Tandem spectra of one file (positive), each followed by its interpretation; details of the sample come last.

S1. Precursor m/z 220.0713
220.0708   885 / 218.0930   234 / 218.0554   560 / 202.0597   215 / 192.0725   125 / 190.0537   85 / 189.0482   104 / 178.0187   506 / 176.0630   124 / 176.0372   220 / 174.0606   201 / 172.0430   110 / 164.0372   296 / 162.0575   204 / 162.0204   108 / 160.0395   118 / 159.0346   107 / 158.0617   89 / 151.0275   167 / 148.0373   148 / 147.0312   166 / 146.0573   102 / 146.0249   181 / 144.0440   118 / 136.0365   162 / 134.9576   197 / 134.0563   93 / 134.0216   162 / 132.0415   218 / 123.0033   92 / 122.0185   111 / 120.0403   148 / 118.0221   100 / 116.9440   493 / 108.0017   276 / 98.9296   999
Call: Ion C10H10N3O3+, likely [M+H]+ of C10H9N3O3; structure open. Some main peaks are unassigned, so the spectrum may be mixed. RT = 62 s

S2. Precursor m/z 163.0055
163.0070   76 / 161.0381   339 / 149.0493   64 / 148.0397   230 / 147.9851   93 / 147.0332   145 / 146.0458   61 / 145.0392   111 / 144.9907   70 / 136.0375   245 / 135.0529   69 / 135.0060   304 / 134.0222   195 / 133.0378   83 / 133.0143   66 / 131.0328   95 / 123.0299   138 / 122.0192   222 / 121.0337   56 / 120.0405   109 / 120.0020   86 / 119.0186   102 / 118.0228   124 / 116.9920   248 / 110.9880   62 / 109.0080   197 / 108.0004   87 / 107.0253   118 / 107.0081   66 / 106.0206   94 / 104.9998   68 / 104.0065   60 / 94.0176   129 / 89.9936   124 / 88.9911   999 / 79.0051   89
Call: Reads as metal adduct ion. RT = 40 s

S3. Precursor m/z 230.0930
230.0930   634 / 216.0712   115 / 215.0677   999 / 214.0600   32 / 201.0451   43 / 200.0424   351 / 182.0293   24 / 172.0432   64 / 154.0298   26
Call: Best ion formula, uncertain: C12H12N3O2+. RT = 50 s.
Peak assignments: 230.0930 = C12H12N3O2+ (precursor) | 215.0677 = C11H9N3O2+•

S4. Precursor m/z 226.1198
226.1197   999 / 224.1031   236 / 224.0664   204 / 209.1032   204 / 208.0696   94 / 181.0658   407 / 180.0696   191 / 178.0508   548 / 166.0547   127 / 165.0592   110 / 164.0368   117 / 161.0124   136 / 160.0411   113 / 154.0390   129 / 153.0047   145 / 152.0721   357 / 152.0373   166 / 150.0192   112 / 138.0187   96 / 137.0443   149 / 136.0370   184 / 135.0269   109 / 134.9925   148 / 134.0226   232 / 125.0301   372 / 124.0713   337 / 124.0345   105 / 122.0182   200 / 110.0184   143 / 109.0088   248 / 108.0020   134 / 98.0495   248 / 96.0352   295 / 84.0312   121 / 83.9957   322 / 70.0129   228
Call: Best ion formula, uncertain: C10H16N3O3+. Some main peaks are unassigned, so the spectrum may be mixed. RT = 29 s

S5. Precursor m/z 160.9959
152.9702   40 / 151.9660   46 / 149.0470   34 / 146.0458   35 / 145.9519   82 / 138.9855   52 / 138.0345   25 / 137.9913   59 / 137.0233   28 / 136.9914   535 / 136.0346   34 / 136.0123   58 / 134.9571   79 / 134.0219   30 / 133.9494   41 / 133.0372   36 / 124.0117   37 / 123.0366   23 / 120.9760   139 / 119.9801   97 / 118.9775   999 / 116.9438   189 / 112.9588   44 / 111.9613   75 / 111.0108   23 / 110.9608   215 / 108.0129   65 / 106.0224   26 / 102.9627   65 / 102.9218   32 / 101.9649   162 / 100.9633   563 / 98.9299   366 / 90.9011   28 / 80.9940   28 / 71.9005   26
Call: Reads as inorganic or metal-containing ion. RT = 12 s

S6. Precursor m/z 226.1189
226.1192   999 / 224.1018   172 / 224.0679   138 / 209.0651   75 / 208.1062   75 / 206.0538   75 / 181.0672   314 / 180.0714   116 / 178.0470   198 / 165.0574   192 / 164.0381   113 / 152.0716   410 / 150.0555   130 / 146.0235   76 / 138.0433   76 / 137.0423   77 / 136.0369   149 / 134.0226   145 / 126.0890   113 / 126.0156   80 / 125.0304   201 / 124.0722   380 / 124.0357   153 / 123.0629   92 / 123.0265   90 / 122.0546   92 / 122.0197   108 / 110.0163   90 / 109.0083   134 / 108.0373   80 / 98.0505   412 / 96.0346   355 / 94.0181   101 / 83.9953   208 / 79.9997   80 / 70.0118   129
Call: Best ion formula, uncertain: C10H16N3O3+. Some main peaks are unassigned, so the spectrum may be mixed. RT = 33 s

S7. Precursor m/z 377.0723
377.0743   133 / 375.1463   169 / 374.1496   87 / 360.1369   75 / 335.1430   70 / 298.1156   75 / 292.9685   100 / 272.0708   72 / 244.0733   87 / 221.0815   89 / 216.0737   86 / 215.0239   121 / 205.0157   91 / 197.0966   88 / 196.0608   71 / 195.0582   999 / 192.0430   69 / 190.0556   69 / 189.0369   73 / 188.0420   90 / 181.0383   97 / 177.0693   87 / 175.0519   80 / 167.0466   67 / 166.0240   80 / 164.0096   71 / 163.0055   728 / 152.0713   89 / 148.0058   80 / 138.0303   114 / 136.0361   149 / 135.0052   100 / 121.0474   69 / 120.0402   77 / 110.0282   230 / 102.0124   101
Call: Low-mass fragments fit 166.0240 C6H4N3O3+, 152.0713 C8H10NO2+. RT = 56 s

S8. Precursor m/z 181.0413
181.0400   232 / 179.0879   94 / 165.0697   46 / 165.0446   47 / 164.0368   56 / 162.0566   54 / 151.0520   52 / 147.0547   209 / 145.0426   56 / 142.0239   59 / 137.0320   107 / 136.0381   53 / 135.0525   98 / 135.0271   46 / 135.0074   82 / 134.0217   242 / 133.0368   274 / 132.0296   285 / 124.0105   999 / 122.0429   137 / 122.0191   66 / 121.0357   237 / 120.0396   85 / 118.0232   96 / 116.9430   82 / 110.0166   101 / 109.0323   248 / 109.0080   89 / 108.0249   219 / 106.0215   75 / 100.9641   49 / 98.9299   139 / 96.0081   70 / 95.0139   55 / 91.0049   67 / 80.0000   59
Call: Precursor loses CH4S to 133.0368. RT = 61 s

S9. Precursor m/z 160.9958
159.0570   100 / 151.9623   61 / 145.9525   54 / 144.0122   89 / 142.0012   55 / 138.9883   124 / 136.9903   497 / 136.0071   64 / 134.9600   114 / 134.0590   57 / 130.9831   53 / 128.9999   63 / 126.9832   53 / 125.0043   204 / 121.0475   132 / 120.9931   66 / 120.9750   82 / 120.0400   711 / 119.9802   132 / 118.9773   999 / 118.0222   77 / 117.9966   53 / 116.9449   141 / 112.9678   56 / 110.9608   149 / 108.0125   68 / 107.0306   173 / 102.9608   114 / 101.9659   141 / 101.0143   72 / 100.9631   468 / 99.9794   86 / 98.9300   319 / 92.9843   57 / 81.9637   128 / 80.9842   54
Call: Reads as inorganic or metal-containing ion. This scan alone may not settle the call. RT = 21 s

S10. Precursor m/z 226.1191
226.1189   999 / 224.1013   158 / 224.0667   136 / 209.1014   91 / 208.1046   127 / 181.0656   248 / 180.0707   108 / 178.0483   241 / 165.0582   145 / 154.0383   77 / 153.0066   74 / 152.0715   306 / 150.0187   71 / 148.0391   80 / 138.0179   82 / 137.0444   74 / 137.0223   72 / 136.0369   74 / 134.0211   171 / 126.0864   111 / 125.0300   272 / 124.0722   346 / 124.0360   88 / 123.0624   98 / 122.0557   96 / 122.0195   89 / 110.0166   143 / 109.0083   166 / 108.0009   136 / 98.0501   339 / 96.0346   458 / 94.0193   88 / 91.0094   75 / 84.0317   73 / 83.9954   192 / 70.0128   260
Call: Best ion formula, uncertain: C10H16N3O3+. Some main peaks are unassigned, so the spectrum may be mixed. RT = 31 s

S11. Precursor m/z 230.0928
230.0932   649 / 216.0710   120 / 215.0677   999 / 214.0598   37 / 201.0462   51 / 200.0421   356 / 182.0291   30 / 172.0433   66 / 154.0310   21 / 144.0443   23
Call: Best ion formula, uncertain: C12H12N3O2+. RT = 44 s.
Peak assignments: 230.0932 = C12H12N3O2+ (precursor) | 215.0677 = C11H9N3O2+•

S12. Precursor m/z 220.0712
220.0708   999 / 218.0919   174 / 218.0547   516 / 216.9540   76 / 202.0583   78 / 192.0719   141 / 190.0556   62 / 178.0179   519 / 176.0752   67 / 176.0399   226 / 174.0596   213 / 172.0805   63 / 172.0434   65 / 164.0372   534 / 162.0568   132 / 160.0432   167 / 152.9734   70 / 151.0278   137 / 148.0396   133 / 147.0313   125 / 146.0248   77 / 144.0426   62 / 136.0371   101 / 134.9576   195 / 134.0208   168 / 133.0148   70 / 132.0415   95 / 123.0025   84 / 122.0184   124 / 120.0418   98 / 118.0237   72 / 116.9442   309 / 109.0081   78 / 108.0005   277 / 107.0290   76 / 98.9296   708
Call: Ion C10H10N3O3+, likely [M+H]+ of C10H9N3O3; structure open. Some main peaks are unassigned, so the spectrum may be mixed. RT = 59 s

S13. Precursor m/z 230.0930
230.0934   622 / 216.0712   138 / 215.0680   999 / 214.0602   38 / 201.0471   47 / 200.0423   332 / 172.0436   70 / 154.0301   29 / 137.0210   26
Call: Best ion formula, uncertain: C12H12N3O2+. RT = 48 s.
Peak assignments: 230.0934 = C12H12N3O2+ (precursor) | 215.0680 = C11H9N3O2+•

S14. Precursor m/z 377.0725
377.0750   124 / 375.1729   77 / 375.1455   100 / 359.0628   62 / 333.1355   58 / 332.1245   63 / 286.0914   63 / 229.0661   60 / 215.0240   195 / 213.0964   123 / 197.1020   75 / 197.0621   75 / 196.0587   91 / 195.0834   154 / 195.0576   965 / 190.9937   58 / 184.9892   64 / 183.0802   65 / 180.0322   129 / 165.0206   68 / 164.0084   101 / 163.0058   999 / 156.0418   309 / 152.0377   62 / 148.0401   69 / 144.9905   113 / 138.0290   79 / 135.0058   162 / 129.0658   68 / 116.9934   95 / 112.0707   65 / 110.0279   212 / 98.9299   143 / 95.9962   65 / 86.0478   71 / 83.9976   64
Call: Low-mass fragments fit 138.0290 C5H4N3O2+. RT = 52 s

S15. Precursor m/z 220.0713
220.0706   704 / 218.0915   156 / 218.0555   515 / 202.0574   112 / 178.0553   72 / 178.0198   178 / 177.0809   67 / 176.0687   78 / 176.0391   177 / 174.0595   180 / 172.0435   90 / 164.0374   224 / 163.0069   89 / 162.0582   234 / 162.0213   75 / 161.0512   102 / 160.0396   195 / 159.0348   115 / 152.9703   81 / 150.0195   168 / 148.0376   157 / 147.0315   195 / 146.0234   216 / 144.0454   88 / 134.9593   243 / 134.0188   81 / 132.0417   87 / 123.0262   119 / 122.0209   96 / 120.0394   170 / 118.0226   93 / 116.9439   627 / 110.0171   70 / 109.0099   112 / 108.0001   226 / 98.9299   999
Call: Ion C10H10N3O3+, likely [M+H]+ of C10H9N3O3; structure open. Some main peaks are unassigned, so the spectrum may be mixed. RT = 64 s

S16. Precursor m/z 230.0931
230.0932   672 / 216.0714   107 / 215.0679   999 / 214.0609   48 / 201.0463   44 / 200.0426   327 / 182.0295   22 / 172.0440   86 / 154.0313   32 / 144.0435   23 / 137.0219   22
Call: Best ion formula, uncertain: C12H12N3O2+. RT = 46 s.
Peak assignments: 230.0932 = C12H12N3O2+ (precursor) | 215.0679 = C11H9N3O2+• | 214.0609 = C11H8N3O2+ (CH4 lost)

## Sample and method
Organism: Pseudomonas fluorescens
Instrument: impact HD
Sample: time: day 1; extract: 50% methanol in water; material: ground coffee culture extract
Dataset: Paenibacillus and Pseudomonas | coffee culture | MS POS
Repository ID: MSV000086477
